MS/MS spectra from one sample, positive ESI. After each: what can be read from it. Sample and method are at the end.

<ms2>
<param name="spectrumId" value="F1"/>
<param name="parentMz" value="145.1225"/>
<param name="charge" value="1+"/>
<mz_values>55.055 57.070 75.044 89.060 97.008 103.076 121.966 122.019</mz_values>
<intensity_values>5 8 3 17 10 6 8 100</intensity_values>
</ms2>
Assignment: C8H17O2+; most likely C8H16O2 as [M+H]+. No structure assigned. Some main peaks are unassigned, so the spectrum may be mixed. Eluted at 745 s.

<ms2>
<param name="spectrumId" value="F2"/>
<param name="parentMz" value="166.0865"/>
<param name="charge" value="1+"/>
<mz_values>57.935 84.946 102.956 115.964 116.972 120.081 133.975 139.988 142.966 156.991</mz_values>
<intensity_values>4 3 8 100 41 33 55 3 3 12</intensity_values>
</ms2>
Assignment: Tentative composition C9H12NO2+. This spectrum alone may not be enough to confirm it. Some main peaks are unassigned, so the spectrum may be mixed. Eluted at 714 s.

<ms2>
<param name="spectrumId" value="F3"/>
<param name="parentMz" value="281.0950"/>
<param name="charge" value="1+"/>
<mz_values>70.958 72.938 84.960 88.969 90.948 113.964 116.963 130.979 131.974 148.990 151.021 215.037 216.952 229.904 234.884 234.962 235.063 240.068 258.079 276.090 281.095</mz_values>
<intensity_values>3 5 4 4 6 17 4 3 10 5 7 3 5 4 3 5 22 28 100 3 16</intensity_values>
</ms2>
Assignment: Reads as iron adduct ion (FeC12H21N2O2+). Estimated probability 0.77. Eluted at 721 s.

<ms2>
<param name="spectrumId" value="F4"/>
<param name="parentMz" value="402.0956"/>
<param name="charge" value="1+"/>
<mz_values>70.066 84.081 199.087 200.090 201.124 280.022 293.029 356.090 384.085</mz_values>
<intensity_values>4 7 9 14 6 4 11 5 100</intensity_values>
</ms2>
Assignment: Losses from the precursor: H2O to 384.085. Small ions: 84.081 C5H10N+. Eluted at 356 s.

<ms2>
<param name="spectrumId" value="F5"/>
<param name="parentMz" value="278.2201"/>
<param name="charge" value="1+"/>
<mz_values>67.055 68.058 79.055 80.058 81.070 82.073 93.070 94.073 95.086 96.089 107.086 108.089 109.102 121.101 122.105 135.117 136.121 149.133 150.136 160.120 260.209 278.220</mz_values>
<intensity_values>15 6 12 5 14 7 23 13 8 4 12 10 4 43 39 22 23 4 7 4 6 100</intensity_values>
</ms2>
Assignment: Tentatively the lipid FA 18:3;O (C18H30O3, [M+H-H2O]+). The selected precursor is its M+1 isotope peak. Estimated probability 0.67. Eluted at 373 s.

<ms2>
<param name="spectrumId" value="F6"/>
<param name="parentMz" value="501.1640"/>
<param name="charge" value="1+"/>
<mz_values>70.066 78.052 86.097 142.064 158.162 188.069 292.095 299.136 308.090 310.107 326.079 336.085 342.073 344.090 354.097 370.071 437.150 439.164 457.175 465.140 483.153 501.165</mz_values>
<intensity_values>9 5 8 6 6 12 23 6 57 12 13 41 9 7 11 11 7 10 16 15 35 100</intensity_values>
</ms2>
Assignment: C26H26N2NaO7+; most likely C26H26N2O7 as [M+Na]+. No structure assigned. Another ion of the same compound would help confirm this. Estimated probability 0.81. Eluted at 339 s.
Peaks:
  501.165 C26H26N2NaO7+ precursor
  483.153 C26H24N2NaO6+ loss of H2O
  457.175 C25H26N2NaO5+ loss of CO2
  439.164 C25H24N2NaO4+ loss of CH2O3
  354.097 C19H16NO6+ loss of C7H10NNaO
  344.090 C19H15NNaO4+ loss of C7H11NO3
  342.073 C19H13NNaO4+ loss of C7H13NO3
  336.085 C17H15NNaO5+ loss of C9H11NO2
  326.079 C19H13NNaO3+ loss of C7H13NO4
  310.107 C18H16NO4+ loss of C8H10NNaO3
  308.090 C16H15NNaO4+ loss of C10H11NO3
  299.136 C15H20N2NaO3+
  292.095 C16H15NNaO3+
  188.069 C9H11NNaO2+
  142.064 C8H9NNa+
  86.097 C5H12N+
  70.066 C4H8N+

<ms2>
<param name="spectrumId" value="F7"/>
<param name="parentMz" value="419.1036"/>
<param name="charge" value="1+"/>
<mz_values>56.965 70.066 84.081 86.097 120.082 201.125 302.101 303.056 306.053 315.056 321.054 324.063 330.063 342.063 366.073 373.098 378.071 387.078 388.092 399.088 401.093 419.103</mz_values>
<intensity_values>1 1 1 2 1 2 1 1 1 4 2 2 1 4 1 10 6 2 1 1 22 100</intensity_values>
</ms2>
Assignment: Losses from the precursor: H2O to 401.093, CH2O2 to 373.098. Small ions: 86.097 C5H12N+, 84.081 C5H10N+, 70.066 C4H8N+. Eluted at 340 s.

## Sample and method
Species named by the depositors: Bacteria
Acquired on: Q Exactive
Study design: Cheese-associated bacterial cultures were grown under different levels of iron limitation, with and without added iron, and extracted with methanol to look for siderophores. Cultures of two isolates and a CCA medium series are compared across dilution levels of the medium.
Run details: strain: JB182
Project: Cheese culture extracts 20190516
